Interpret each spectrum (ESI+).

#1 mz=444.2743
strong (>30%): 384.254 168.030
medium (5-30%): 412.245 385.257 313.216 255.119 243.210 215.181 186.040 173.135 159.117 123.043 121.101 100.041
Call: Precursor loses C2H4O2 to 384.254. RT = 6.1 min

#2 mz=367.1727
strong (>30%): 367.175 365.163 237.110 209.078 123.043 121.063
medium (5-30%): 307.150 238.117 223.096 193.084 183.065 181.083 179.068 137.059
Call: Unassigned. RT = 8.5 min

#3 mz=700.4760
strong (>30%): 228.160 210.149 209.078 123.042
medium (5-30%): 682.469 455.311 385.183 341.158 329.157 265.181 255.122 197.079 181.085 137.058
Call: The ion is C36H66N3O10+. A better scan would help confirm this. Confidence 0.92. RT = 6.0 min.
Peaks: 181.085: C8H11N3O2+• | 210.149: C12H20NO2+ | 255.122: C11H17N3O4+• | 265.181: C16H25O3+ | 329.157: C11H25N2O9+ | 341.158: C12H25N2O9+ | 682.469: C36H64N3O9+ (loss of H2O)

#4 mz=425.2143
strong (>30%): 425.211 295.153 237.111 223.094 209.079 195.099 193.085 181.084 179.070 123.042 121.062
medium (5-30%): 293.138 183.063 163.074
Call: Likely formula C20H34O8 ([M+Na]+, ion C20H34NaO8+). Confidence 0.89. RT = 9.1 min.
Peaks: 121.062: C6H10NaO+ | 163.074: C8H12NaO2+ | 181.084: C8H14NaO3+ | 183.063: C7H12NaO4+ | 193.085: C9H14NaO3+ | 237.111: C11H18NaO4+ | 293.138: C14H22NaO5+ | 295.153: C14H24NaO5+

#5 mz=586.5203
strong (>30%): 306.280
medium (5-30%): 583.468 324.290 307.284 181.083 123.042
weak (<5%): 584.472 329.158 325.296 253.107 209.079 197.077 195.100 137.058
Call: Likely formula C38H67NO3 ([M+H]+, ion C38H68NO3+). A better scan would help confirm this. Confidence 0.85. RT = 8.3 min.
Structure candidates for C38H67NO3 [M+H]+, most likely first: CCCCCC=CCC=CCCCCCCCC(=O)NCCOC(=O)CCCCCCCC=CCC=CCCCCC (in silico), p=0.14 | CCCCCC=CCC=CCCCCCCCC(=O)N(CCO)C(=O)CCCCCCCC=CCC=CCCCCC, p=0.11 | not listed, p=0.75
Peaks: 306.280: C20H36NO+

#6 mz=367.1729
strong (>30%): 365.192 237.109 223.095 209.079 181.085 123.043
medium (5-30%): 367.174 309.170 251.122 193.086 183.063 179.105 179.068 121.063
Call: Likely formula C17H28O7 ([M+Na]+, ion C17H28NaO7+). A better scan would help confirm this. Confidence 0.71. RT = 9.2 min.
Peaks: 121.063: C6H10NaO+ | 179.068: C8H12NaO3+ | 179.105: C9H16NaO2+ | 181.085: C8H14NaO3+ | 183.063: C7H12NaO4+ | 193.086: C9H14NaO3+ | 223.095: C10H16NaO4+ | 309.170: C15H26NaO5+ (loss of C2H2O2) | 367.174: C17H28NaO7+ precursor

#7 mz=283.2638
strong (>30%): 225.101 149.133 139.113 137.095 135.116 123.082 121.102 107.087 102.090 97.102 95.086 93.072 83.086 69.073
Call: The ion is C18H35O2+. RT = 6.3 min

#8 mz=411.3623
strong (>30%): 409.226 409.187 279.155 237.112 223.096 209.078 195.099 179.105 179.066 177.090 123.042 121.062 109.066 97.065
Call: Low-mass fragments fit 109.066 C7H9O+, 97.065 C6H9O+. RT = 7.8 min

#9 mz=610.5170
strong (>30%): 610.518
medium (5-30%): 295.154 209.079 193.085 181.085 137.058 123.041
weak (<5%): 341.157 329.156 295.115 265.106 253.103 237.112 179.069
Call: Tentative composition C38H69NNaO3+. This ion alone may not settle the call. RT = 8.8 min

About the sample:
Species: Ochroconis constricta
Mass spectrometer: impact HD
Preparation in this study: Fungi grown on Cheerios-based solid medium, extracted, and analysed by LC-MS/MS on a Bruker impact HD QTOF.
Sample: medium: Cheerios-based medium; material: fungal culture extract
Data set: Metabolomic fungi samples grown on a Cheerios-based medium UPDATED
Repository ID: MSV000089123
